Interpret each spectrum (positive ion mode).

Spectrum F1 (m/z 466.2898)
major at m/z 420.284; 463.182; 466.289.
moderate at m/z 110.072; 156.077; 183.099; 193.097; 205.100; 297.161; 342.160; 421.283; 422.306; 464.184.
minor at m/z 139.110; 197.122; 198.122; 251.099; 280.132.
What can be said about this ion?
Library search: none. Formula: undetermined. Precursor loses CH2O2 to 420.284. tR 4.1 min.

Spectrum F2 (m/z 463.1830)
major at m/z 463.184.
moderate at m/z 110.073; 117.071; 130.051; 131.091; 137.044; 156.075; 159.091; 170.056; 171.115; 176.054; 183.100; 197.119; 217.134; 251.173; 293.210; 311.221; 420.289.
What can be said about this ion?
[M+Na]+ of C24H28N2O6; a weak lead is Diferuloyl putrescine, COc1cc(C=CC(=O)NCCCCNC(=O)C=Cc2ccc(O)c(OC)c2)ccc1O or something close to it. Another ion of the same compound would help confirm this. tR 4.1 min.

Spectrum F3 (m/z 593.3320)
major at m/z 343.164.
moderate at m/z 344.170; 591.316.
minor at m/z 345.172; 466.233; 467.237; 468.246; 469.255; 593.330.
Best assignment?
C33H45N4O6+; most likely C33H44N4O6 as [M+H]+. No structure assigned. tR 4.2 min.
Candidates for C33H44N4O6 [M+H]+, with the chance of each: CCC1=C(C)C(=O)NC1CC1=NC(=Cc2[nH]c(CC3NC(=O)C(CC)C3C)c(C)c2CCC(=O)O)C(CCC(=O)O)=C1C (in silico): 0.12 | CCC=C(C)C(Cc1[nH]c(C=C2N=C(CC3NC(=O)C(C)=C3CC)C(C)=C2CCC(=O)O)c(CCC(=O)O)c1C)NC=O: 0.04 | other: 0.84

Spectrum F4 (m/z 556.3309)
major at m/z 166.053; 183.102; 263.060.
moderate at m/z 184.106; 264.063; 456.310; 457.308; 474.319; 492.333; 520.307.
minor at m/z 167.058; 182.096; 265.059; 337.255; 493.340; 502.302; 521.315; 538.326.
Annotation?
Ion formula probably C29H50NO7S+. tR 4.2 min.
Candidates for C29H49NO7S [M+H]+, with the chance of each: CC(CCC(=O)N1CCCC1CS(=O)(=O)O)C1CCC2C3C(O)CC4CC(O)CCC4(C)C3CC(O)C12C: 0.07 | CC(CCC(=O)N1CCCC(S(=O)(=O)O)C1)C1CCC2C3C(O)CC4CC(O)CCC4(C)C3CC(O)C12C: 0.03 | other: 0.90

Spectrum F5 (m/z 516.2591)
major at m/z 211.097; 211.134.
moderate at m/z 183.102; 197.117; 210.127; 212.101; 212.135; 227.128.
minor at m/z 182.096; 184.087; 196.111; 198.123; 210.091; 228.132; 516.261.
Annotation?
Ion formula probably C28H38NO8+. A better scan would help confirm this. tR 4.4 min.

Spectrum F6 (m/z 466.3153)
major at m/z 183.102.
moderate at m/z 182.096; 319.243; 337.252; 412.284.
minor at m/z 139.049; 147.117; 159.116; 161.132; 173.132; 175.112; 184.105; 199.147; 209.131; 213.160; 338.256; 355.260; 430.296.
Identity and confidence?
Peaks explained: 412.284 C26H38NO3+, 337.252 C24H33O+, 319.243 C24H31+, 199.147 C15H19+, 183.102 C10H15O3+, 182.096 C13H12N+. Likely glycohyocholic acid, CC(CCC(=O)NCC(=O)O)C1CCC2C3C(O)C(O)C4CC(O)CCC4(C)C3CCC12C or a close isomer (C26H43NO6, [M+H]+). tR 4.4 min.
Candidates for C26H43NO6 [M+H]+, with the chance of each: glycohyocholic acid, CC(CCC(=O)NCC(=O)O)C1CCC2C3C(O)C(O)C4CC(O)CCC4(C)C3CCC12C: 0.18 | CC(CCC(=O)NCC(=O)O)C1CCC2C3(O)CCC4CC(O)CCC4(C)C3CC(O)C12C: 0.04 | other: 0.78

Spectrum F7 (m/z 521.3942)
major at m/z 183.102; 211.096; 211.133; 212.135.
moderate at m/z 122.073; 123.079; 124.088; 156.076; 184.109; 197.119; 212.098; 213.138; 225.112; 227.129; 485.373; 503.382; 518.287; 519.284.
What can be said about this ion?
Fragments: 227.129 C12H19O4+, 211.133 C12H19O3+, 211.096 C11H15O4+, 183.102 C10H15O3+. [M+H]+ of C30H52N2O5; a weak lead is Lys-CDCA, CC(CCC(=O)NC(CCCCN)C(=O)O)C1CCC2C3C(O)CC4CC(O)CCC4(C)C3CCC12C or something close to it. Class: Steroids and steroid derivatives. tR 4.4 min.

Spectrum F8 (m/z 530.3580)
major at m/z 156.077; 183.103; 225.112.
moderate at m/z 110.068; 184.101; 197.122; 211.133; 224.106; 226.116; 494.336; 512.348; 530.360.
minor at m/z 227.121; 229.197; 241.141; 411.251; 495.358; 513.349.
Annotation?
Assigned ions: 225.112 C12H17O4+, 156.077 C6H10N3O2+. Likely His-CDCA, CC(CCC(=O)NC(Cc1cnc[nH]1)C(=O)O)C1CCC2C3C(O)CC4CC(O)CCC4(C)C3CCC12C or a close isomer (C30H47N3O5, [M+H]+). Class: Steroids and steroid derivatives. tR 4.4 min.
Candidates for C30H47N3O5 [M+H]+, with the chance of each: CC(CCC(=O)O)C1CCC2C3C(O)CC4CC(NC(Cc5cnc[nH]5)C(=O)O)CCC4(C)C3CCC12C: 0.07 | His-CDCA, CC(CCC(=O)NC(Cc1cnc[nH]1)C(=O)O)C1CCC2C3C(O)CC4CC(O)CCC4(C)C3CCC12C: 0.05 | other: 0.88

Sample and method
Species: Mus musculus
Acquired on: impact
Study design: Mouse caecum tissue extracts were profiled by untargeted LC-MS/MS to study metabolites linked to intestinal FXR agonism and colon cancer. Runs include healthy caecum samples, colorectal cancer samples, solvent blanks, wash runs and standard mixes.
Health: healthy
Extract: methanol-water (1:1)
Method: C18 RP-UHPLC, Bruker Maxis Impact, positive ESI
Material: caecum tissue
Study: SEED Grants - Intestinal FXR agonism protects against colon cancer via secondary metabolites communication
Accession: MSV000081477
